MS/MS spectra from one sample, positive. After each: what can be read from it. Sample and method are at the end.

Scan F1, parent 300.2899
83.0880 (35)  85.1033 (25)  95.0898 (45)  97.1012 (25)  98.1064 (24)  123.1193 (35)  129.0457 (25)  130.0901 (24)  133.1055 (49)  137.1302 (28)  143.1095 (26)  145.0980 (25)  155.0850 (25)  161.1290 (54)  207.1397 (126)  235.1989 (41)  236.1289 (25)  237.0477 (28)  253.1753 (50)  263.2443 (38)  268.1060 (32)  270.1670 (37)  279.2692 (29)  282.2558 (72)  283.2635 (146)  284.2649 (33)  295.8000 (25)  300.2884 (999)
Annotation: Ion formula C18H38NO2+; adduct and structure open. Elutes at 8.9 min.

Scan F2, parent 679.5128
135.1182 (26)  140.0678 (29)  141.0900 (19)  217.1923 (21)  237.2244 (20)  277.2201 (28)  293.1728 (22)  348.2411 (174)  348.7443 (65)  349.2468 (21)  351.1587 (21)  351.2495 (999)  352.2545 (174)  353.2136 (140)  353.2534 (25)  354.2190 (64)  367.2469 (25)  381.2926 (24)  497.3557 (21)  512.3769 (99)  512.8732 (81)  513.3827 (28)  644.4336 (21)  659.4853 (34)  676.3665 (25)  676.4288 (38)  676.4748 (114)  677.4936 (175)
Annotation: Likely the lipid MG 16:1 (C19H36O4, [2M+Na]+). This ion alone may not settle the call. Confidence 0.73. Elutes at 8.9 min.
Assigned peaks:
351.2495 = C19H36NaO4+

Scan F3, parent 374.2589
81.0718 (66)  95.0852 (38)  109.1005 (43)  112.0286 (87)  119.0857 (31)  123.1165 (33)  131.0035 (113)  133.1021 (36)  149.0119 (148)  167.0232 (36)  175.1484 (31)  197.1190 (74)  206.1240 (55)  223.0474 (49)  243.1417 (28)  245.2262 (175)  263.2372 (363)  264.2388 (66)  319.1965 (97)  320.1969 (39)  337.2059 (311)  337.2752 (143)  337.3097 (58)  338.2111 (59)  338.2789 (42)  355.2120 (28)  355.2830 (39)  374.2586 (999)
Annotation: Low-mass fragments fit 133.1021 C10H13+, 123.1165 C9H15+, 119.0857 C9H11+, 109.1005 C8H13+, 95.0852 C7H11+. Elutes at 9.1 min.

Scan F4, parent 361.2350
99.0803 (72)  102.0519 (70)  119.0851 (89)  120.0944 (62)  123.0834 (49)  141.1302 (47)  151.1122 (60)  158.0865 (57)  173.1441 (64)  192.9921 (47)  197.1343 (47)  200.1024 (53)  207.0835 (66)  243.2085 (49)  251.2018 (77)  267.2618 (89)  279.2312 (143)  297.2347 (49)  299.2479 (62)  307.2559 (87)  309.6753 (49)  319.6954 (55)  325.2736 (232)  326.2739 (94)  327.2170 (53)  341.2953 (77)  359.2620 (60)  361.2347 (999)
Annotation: Low-mass fragments fit 151.1122 C10H15O+, 119.0851 C9H11+. Elutes at 9.0 min.

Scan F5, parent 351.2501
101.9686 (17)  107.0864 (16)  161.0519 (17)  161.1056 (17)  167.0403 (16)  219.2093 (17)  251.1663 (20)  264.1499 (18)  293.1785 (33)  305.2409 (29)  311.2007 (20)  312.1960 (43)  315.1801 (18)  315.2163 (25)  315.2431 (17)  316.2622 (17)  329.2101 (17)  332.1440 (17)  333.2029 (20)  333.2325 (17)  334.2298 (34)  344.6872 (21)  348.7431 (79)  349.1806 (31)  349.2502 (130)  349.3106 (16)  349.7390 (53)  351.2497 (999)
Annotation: Ion formula C19H36NaO4+; adduct and structure open. This ion alone may not settle the call. Elutes at 8.9 min.

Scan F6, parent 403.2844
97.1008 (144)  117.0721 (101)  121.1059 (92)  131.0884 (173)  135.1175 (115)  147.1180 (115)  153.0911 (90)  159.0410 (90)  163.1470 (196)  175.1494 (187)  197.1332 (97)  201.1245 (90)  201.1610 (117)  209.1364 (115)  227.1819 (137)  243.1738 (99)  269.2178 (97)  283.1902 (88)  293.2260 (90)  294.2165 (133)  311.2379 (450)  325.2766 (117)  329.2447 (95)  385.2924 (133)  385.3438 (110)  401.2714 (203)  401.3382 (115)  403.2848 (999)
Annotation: Best ion formula, uncertain: C25H39O4+. Elutes at 9.0 min.

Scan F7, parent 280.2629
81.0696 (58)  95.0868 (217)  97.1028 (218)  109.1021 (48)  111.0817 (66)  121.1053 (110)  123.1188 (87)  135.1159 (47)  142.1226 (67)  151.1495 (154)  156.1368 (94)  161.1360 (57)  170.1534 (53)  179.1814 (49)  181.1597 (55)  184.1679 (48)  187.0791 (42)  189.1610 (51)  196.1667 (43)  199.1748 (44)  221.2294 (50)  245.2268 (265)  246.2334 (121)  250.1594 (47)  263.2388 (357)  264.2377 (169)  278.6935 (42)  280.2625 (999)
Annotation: Best ion formula, uncertain: C18H34NO+. Elutes at 9.0 min.

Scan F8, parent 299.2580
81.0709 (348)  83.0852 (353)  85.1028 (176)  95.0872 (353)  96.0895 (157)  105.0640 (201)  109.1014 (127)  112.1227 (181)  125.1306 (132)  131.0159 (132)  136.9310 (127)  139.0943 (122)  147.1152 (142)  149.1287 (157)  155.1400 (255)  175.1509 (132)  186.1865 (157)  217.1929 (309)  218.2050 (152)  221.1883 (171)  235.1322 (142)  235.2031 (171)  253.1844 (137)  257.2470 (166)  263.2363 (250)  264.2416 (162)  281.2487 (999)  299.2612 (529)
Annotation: Neutral losses: H2O to 281.2487, 2 H2O to 263.2363, C2H2O to 257.2470. Low-mass fragments fit 109.1014 C8H13+, 83.0852 C6H11+. Elutes at 8.9 min.

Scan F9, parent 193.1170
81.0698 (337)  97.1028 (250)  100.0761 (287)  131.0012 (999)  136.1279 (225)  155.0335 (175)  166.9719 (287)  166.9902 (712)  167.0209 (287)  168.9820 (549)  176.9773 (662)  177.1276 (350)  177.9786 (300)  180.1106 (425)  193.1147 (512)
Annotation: Low-mass fragments fit 100.0761 C5H10NO+. Elutes at 8.9 min.

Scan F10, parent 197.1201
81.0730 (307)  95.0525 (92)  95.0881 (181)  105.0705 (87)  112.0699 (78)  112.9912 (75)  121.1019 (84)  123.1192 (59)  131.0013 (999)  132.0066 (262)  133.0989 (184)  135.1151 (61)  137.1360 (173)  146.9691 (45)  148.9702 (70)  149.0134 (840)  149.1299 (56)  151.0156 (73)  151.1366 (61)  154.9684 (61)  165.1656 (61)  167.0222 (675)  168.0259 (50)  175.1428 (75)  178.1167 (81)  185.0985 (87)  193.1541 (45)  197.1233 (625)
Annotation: Low-mass fragments fit 121.1019 C9H13+. Elutes at 9.0 min.

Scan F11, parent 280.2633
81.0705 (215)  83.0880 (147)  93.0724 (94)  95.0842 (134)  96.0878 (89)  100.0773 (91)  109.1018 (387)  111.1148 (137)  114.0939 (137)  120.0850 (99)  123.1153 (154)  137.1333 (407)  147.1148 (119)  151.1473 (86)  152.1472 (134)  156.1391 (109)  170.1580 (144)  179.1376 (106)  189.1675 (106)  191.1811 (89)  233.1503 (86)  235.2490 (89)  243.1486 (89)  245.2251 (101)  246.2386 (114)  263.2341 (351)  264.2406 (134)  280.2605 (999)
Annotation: Low-mass fragments fit 156.1391 C9H18NO+, 137.1333 C10H17+, 109.1018 C8H13+, 81.0705 C6H9+. Elutes at 9.0 min.

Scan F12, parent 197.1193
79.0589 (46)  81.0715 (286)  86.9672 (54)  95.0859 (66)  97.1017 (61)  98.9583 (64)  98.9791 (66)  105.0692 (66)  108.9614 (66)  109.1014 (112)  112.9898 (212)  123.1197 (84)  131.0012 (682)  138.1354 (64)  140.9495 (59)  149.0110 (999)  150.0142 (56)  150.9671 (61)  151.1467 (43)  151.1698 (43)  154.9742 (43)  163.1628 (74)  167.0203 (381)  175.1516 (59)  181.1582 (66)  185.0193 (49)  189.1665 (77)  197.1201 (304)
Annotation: Low-mass fragments fit 109.1014 C8H13+, 97.1017 C7H13+, 95.0859 C7H11+. Elutes at 9.0 min.

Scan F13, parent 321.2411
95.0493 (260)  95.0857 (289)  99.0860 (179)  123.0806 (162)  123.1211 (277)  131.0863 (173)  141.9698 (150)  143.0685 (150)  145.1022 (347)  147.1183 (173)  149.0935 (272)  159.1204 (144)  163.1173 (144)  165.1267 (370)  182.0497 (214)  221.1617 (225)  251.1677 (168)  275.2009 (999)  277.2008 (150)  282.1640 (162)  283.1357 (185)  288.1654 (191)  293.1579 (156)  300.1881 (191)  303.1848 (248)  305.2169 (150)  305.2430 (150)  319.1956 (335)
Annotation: Low-mass fragments fit 95.0857 C7H11+, 95.0493 C6H7O+. Candidate ion formulas, none certain: C20H33O3+ (40% of fragment height). Elutes at 9.0 min.

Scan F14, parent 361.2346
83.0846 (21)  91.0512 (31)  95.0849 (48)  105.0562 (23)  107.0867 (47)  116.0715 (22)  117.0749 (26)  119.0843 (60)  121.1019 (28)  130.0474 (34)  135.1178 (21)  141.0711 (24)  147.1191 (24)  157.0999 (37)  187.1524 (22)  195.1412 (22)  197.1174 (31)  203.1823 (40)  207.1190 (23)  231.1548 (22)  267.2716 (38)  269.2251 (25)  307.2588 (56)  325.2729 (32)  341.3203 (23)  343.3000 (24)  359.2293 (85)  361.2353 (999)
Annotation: Best ion formula, uncertain: C20H34NaO4+. Elutes at 9.0 min.

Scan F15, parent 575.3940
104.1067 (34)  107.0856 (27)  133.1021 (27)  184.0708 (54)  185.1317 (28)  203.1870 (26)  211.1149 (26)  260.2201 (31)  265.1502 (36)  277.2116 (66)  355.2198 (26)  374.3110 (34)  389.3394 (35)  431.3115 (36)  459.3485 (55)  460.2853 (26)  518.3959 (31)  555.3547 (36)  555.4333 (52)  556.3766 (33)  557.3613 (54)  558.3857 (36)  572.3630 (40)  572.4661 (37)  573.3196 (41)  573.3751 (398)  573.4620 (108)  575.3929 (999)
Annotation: Best ion formula, uncertain: C32H56NaO7+. A better scan would help confirm this. Elutes at 9.0 min.

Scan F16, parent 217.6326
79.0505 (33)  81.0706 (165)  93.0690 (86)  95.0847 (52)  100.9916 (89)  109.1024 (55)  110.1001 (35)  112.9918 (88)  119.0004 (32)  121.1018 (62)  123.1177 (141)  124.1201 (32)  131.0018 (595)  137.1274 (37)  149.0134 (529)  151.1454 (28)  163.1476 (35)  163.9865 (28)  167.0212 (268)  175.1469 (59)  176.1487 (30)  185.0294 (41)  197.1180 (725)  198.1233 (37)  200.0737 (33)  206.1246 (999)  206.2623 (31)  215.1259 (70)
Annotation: Unknown. Elutes at 9.0 min.

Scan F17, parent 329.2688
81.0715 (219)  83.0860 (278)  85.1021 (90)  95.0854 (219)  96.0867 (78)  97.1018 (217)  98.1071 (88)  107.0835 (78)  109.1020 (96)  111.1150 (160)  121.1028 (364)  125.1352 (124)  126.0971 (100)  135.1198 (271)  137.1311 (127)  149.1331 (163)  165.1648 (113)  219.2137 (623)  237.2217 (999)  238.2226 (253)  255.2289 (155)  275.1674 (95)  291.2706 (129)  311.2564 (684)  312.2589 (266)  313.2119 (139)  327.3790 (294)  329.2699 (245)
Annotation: Ion formula C19H37O4+; adduct and structure open. A better scan would help confirm this. Elutes at 8.9 min.

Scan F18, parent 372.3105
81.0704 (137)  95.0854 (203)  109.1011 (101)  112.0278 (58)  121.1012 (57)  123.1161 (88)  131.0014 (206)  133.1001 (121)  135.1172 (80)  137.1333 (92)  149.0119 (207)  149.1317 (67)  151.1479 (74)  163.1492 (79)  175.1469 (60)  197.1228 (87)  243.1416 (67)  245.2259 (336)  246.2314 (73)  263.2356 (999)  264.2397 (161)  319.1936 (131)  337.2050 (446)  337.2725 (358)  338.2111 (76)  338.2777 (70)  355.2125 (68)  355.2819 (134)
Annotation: Ion formula C21H42NO4+; adduct and structure open. A better scan would help confirm this. Elutes at 9.1 min.

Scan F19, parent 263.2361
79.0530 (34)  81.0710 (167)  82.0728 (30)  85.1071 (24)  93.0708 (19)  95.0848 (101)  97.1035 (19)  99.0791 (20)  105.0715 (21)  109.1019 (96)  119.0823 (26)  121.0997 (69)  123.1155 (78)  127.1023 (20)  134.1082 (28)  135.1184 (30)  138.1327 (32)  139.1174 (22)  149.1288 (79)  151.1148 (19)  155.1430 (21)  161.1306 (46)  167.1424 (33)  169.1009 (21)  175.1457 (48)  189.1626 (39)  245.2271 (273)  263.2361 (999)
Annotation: Ion formula C18H31O+; adduct and structure open. A better scan would help confirm this. Elutes at 9.1 min.

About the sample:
Organism: Mus musculus
Mass spectrometer: maXis
Preparation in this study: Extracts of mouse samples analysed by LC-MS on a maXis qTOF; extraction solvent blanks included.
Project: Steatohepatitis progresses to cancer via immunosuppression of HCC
Keywords: HCC, NAFLD, NASH
